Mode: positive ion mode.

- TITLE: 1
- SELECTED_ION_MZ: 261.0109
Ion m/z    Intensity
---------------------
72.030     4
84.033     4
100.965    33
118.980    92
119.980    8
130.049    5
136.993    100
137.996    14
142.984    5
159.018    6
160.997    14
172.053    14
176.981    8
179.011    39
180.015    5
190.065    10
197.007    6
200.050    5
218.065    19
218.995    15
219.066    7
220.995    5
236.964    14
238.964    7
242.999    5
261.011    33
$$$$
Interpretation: No annotation. tR 19 s.

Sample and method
Organism: Paenibacillus peoriae
MS platform: impact HD
Study design: Four DSMZ bacterial strains were cultured in four DSMZ media at two temperatures and extracted with methanol or water by C18 SPE. The exometabolome was profiled by LC-MS/MS to validate the predicted ngercheumicin nonribosomal peptide cluster of Photobacterium galatheae.
Strain: DSM 8320
Extract: water
Setting: growth temperature 28 C
Medium: DSMZ medium 514
Dataset: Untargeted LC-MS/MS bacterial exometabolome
Tags: Natural products
